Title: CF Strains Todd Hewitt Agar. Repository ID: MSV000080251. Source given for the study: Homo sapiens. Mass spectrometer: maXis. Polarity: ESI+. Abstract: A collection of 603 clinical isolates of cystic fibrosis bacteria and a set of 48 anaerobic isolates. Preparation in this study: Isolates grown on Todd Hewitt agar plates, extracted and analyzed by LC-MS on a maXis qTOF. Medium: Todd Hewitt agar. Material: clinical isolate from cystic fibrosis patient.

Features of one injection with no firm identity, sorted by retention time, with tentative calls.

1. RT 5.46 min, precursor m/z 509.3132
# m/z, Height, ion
97.0350, 0.04, 
107.0834, 0.04, 
130.0648, 0.04, C9H8N+
218.0076, 0.04, 
222.8864, 0.04, 
266.1508, 1.00, 
267.1535, 0.23, 
268.0657, 0.05, 
284.1625, 0.14, 
285.1661, 0.04, 
307.9697, 0.05, 
349.0313, 0.04, 
371.2107, 0.05, 
415.2741, 0.04, 
ID: Best ion formula, uncertain: C32H42N2NaO2+. A better scan would help confirm this.

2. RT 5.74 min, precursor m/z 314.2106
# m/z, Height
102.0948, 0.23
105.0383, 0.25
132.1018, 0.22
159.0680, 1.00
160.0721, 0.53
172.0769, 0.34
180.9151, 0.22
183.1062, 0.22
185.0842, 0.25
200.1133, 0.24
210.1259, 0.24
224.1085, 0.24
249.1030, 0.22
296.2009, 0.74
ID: Likely formula C20H27NO2 ([M+H]+, ion C20H28NO2+). Much of the strong signal is not assigned to this ion.

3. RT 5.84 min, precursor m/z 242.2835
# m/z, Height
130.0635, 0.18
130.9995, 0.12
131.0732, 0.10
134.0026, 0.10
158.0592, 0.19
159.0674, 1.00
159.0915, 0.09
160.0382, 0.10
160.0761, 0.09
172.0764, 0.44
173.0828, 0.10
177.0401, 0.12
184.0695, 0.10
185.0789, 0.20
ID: Best ion formula, uncertain: C16H36N+. A better scan would help confirm this. Much of the strong signal is not assigned to this ion.

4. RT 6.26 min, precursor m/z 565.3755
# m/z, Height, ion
112.9927, 0.09, 
142.1258, 0.07, 
147.0763, 0.08, C8H12NaO+
208.1725, 0.08, 
232.0575, 0.08, 
241.2529, 0.07, C16H33O+
292.1671, 0.43, 
294.1836, 1.00, 
295.1866, 0.25, 
296.1897, 0.15, 
310.1859, 0.10, 
382.1366, 0.08, 
476.1172, 0.07, 
488.2831, 0.07, 
ID: Best ion formula, uncertain: C36H50N2NaO2+. This ion alone may not settle the call.

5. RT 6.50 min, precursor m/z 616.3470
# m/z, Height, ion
122.0641, 0.25, 
140.0712, 0.16, C7H10NO2+
184.1326, 0.14, C10H18NO2+
188.0909, 0.23, C8H14NO4+
199.1752, 0.13, 
220.0436, 0.20, C7H10NO7+
246.0347, 0.16, 
283.0495, 0.16, C16H12O3P+
313.2716, 1.00, C19H37O3+
313.3235, 0.23, 
314.2797, 0.44, 
315.2802, 0.16, 
454.2949, 0.19, C21H45NO7P+
467.2025, 0.14, 
ID: Best ion formula, uncertain: C27H55NO12P+.
Structure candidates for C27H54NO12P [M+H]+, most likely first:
- 0.07 CCCCCCCCCCCCCCCC(=O)OC(CO)COP(=O)(O)OCCNCC1(O)OCC(O)C(O)C1O
- 0.04 CCCCCCCCCCCCCCCC(=O)OCC(O)COP(=O)(O)OCCNCC1(O)OCC(O)C(O)C1O
- 0.89 other

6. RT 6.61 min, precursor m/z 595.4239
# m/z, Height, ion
84.0791, 0.09, 
85.1030, 0.11, 
129.1007, 0.10, C6H13N2O+
130.0828, 0.09, 
298.2154, 1.00, C20H28NO+
298.2581, 0.11, 
299.2224, 0.27, 
353.1506, 0.14, C25H21O2+
354.2124, 0.10, 
422.1686, 0.09, 
452.2458, 0.09, 
465.1030, 0.09, 
498.2608, 0.10, 
501.9996, 0.10, 
ID: Best ion formula, uncertain: C40H55N2O2+. A better scan would help confirm this.

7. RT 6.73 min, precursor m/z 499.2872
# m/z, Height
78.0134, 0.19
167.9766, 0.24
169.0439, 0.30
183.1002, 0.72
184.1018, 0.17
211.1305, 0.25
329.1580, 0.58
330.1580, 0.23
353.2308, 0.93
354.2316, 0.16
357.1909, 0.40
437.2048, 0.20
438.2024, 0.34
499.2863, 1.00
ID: Best ion formula, uncertain: C24H44NaO9+. A better scan would help confirm this.

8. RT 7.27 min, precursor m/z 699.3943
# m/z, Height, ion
85.0299, 0.10, 
155.0682, 0.10, C6H12NaO3+
211.1185, 0.09, C8H19O6+
315.1045, 0.21, 
315.1404, 0.10, 
333.1119, 0.12, 
394.8476, 0.12, 
407.2787, 0.28, 
503.2507, 0.13, C24H39O11+
537.0161, 0.09, 
552.4193, 0.10, 
553.3364, 0.29, 
697.3383, 0.11, 
699.3909, 1.00, C34H60NaO13+ (precursor)
ID: Likely formula C34H60O13 ([M+Na]+, ion C34H60NaO13+). Class: Fatty Acyls. A better scan would help confirm this.
Structure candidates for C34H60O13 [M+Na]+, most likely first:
- 0.10 CCCCCCCC=CC(CC(=O)O)OC(=O)CC(CCCCCCC)OC1OC(C)C(O)C(O)C1OC1OC(C)C(O)C(O)C1O (in silico)
- 0.90 other

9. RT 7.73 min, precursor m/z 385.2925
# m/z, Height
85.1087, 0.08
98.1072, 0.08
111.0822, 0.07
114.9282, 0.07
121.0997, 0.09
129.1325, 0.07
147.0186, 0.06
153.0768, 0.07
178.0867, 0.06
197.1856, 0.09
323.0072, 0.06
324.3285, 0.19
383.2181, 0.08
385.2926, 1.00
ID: No confident match or formula.

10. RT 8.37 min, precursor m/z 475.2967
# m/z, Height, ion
99.0465, 0.12, 
184.8830, 0.11, 
247.7804, 0.14, 
251.0445, 1.00, C12H12O4P+
252.0533, 0.16, 
269.0522, 0.11, 
299.1892, 0.13, 
307.1075, 0.68, C16H20O4P+
307.1536, 0.13, 
308.1063, 0.25, 
363.1705, 0.28, C20H28O4P+
364.1670, 0.27, 
373.1854, 0.12, 
437.2960, 0.14, 
ID: Best ion formula, uncertain: C28H44O4P+. Class: Organic phosphoric acids and derivatives.
Structure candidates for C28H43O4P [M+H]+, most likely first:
- 0.29 CC(C)(C)CC(C)(C)c1ccc(OP(=O)(O)Oc2ccc(C(C)(C)CC(C)(C)C)cc2)cc1
- 0.14 bis(2,4-ditert-butylphenyl) hydrogen phosphate, CC(C)(C)c1ccc(OP(=O)(O)Oc2ccc(C(C)(C)C)cc2C(C)(C)C)c(C(C)(C)C)c1
- 0.08 bis(4-tert-butylphenyl) 2-ethylhexyl phosphate, CCCCC(CC)COP(=O)(Oc1ccc(C(C)(C)C)cc1)Oc1ccc(C(C)(C)C)cc1
- 0.08 bis(4-octylphenyl) hydrogen phosphate, CCCCCCCCc1ccc(OP(=O)(O)Oc2ccc(CCCCCCCC)cc2)cc1
- 0.41 other

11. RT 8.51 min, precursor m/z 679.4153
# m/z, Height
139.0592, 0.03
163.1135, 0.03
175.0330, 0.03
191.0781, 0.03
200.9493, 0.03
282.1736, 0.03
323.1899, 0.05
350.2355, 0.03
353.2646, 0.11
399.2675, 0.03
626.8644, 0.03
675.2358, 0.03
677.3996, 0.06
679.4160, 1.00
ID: Best ion formula, uncertain: C39H60NaO8+. This ion alone may not settle the call.

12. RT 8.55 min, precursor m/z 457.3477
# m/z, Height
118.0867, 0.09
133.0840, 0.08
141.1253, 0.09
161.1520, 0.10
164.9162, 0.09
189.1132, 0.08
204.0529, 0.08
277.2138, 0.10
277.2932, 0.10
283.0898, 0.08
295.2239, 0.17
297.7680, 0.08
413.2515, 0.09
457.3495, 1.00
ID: By mass alone: 161.1520 C9H21O2+, 118.0867 C5H12NO2+.

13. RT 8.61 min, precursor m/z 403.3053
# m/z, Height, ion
115.1434, 0.08, 
119.0866, 0.08, 
123.1139, 0.10, 
137.0575, 0.09, 
171.1384, 1.00, C10H19O2+
172.1385, 0.07, 
180.9738, 0.07, 
184.8913, 0.09, 
200.9521, 0.11, 
211.9480, 0.07, 
213.1101, 0.08, C11H17O4+
299.2238, 0.10, 
331.2149, 0.09, 
359.3229, 0.07, 
ID: Tentatively Triethylene glycol bis(2-ethylhexanoate), CCCCC(CC)C(=O)OCCOCCOCCOC(=O)C(CC)CCCC (C22H42O6, [M+H]+).
Structure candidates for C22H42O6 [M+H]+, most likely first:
- 0.56 Triethylene glycol bis(2-ethylhexanoate), CCCCC(CC)C(=O)OCCOCCOCCOC(=O)C(CC)CCCC
- 0.09 2-[2-[2-(2-ethylhexanoyloxy)ethoxy]ethoxy]ethyl octanoate, CCCCCCCC(=O)OCCOCCOCCOC(=O)C(CC)CCCC
- 0.05 2-[2-(2-octanoyloxyethoxy)ethoxy]ethyl octanoate, CCCCCCCC(=O)OCCOCCOCCOC(=O)CCCCCCC
- 0.30 other

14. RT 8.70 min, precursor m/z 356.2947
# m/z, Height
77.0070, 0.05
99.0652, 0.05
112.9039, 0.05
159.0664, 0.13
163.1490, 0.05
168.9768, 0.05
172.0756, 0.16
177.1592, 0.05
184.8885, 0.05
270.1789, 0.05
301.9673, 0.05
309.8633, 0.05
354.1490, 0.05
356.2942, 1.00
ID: The ion is C24H38NO+.

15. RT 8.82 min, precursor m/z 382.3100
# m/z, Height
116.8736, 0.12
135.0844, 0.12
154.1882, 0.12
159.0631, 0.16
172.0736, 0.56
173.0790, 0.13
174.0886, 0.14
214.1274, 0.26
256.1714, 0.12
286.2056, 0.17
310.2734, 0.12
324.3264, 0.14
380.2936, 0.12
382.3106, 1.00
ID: Best ion formula, uncertain: C26H40NO+. Much of the strong signal is not assigned to this ion.

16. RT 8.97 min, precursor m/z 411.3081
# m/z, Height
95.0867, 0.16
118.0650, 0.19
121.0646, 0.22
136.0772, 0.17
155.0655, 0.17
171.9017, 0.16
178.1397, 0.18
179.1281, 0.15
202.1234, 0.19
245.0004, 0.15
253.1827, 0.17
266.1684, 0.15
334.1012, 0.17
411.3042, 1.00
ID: Best ion formula, uncertain: C22H44NaO5+. This ion alone may not settle the call. Much of the strong signal is not assigned to this ion.

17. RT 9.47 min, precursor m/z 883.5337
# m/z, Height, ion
140.0716, 0.10, 
174.0064, 0.10, 
294.1872, 0.09, 
426.7359, 0.09, 
433.3151, 0.10, C23H45O7+
447.3307, 0.09, C24H47O7+
452.3015, 0.09, 
528.3056, 0.16, 
528.8014, 0.09, 
581.2337, 0.09, 
626.4672, 0.13, 
694.7523, 0.12, 
738.0750, 0.09, 
883.5312, 1.00, C45H81NaO13P+ (precursor)
ID: Tentatively the lipid PI 36:3 (C45H81O13P, [M+Na]+). This ion alone may not settle the call.

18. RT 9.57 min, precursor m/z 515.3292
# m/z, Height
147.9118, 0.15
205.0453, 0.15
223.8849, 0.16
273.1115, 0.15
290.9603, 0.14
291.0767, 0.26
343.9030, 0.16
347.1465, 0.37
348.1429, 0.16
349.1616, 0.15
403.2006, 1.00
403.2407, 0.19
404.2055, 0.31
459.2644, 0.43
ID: Best ion formula, uncertain: C31H48O4P+. Much of the strong signal is not assigned to this ion.

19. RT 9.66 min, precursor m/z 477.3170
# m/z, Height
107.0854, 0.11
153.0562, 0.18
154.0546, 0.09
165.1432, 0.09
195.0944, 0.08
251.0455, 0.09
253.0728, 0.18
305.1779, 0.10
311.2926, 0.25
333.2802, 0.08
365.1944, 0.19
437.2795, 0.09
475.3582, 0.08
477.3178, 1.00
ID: By mass alone: 107.0854 C8H11+.

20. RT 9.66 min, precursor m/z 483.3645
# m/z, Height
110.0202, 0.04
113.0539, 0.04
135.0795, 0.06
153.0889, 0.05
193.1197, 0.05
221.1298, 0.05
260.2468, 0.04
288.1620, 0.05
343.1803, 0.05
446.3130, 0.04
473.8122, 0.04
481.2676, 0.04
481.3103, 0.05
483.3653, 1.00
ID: Best ion formula, uncertain: C26H52NaO6+. This ion alone may not settle the call.

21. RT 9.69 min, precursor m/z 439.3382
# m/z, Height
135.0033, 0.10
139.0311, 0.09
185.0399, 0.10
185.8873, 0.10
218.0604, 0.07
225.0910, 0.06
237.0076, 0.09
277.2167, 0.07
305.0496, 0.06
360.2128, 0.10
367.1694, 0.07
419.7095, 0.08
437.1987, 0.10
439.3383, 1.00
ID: Best ion formula, uncertain: C24H48NaO5+. This ion alone may not settle the call.

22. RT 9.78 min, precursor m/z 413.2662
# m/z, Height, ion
165.1255, 0.08, 
175.0332, 0.07, 
176.0683, 0.08, 
179.1148, 0.08, 
189.0157, 0.62, C8H6NaO4+
203.8115, 0.07, 
301.1417, 0.63, C16H22NaO4+
301.1909, 0.07, 
302.1439, 0.15, 
311.2194, 0.07, 
319.1458, 0.08, 
333.0593, 0.08, 
378.2376, 0.07, 
413.2657, 1.00, C24H38NaO4+ (precursor)
ID: Tentatively Dioctyl Phthalate, CCCCCCCCOC(=O)c1ccccc1C(=O)OCCCCCCCC or a related isomer (C24H38O4, [M+Na]+). Class: Benzene and substituted derivatives.
Structure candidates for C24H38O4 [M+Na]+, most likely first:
- 0.34 Dioctyl Phthalate, CCCCCCCCOC(=O)c1ccccc1C(=O)OCCCCCCCC
- 0.12 Diisooctyl phthalate, CC(C)CCCCCOC(=O)c1ccccc1C(=O)OCCCCCC(C)C
- 0.05 2-O-(2-ethylhexyl) 1-O-octyl benzene-1,2-dicarboxylate, CCCCCCCCOC(=O)c1ccccc1C(=O)OCC(CC)CCCC
- 0.04 CCCCCCC(C)OC(=O)c1ccccc1C(=O)OC(C)CCCCCC
- 0.45 other

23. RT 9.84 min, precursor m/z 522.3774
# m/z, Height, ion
86.0955, 0.36, C5H12N+
88.9904, 0.16, 
130.1571, 0.17, 
132.1011, 0.56, C6H14NO2+
133.1069, 0.11, 
149.0223, 1.00, C8H5O3+
149.1354, 0.14, 
150.0263, 0.18, 
151.0179, 0.10, 
167.0329, 0.20, C8H7O4+
232.2123, 0.11, 
413.2678, 0.12, 
475.4156, 0.10, 
520.2515, 0.09, 
ID: Best ion formula, uncertain: C30H52NO6+.

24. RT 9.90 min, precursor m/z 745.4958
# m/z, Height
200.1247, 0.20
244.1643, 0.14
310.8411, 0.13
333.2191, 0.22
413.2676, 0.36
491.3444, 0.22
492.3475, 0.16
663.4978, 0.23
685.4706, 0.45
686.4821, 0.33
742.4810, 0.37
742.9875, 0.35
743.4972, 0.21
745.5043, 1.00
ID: Precursor loses C2H4O2 to 685.4706.

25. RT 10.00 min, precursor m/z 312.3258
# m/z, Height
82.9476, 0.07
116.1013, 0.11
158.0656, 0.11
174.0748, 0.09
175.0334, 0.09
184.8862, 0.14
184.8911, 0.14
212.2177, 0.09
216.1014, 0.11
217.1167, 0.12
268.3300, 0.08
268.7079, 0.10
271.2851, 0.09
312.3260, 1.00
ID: Best ion formula, uncertain: C20H42NO+. A better scan would help confirm this.

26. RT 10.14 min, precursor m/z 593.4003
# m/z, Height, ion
149.0598, 0.08, C9H9O2+
193.0481, 0.14, 
211.0573, 0.10, C8H12NaO5+
213.0760, 0.35, C10H13O5+
214.0772, 0.08, 
285.1324, 0.06, C14H21O6+
310.3108, 0.08, 
370.1591, 0.07, 
419.2458, 0.06, 
479.2650, 0.08, 
481.2740, 0.28, C24H42NaO8+
533.3814, 0.09, 
591.3867, 0.36, 
593.3984, 1.00, C32H58NaO8+ (precursor)
ID: Best ion formula, uncertain: C32H58NaO8+. A better scan would help confirm this.
Structure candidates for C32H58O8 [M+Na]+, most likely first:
- 0.28 tris(2-ethylhexyl) 2-acetyloxypropane-1,2,3-tricarboxylate, CCCCC(CC)COC(=O)CC(CC(=O)OCC(CC)CCCC)(OC(C)=O)C(=O)OCC(CC)CCCC
- 0.03 Cryptocaryol B, CCCCCCCCCCCCCCCC(CC(O)CC(O)CC(O)CC(O)CC1CC=CC(=O)O1)OC(C)=O
- 0.69 other

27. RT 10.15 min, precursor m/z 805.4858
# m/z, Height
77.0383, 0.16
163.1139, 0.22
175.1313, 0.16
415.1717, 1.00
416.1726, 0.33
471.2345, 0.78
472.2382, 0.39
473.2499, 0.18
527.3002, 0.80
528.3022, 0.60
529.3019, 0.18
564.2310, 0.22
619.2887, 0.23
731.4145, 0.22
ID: By mass alone: 77.0383 C6H5+.

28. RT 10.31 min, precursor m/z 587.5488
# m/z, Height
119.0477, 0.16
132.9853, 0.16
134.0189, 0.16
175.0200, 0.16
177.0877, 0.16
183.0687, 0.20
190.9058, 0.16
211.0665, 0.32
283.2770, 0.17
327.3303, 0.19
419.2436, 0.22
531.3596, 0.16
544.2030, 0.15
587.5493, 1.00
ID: Best ion formula, uncertain: C36H72N2NaO2+. This ion alone may not settle the call. Much of the strong signal is not assigned to this ion.

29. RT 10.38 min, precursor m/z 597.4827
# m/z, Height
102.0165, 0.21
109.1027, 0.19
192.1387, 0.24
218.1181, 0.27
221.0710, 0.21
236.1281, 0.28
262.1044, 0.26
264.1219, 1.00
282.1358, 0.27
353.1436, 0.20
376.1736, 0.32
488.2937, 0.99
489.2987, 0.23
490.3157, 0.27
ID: Best ion formula, uncertain: C34H65N2O6+. This ion alone may not settle the call.
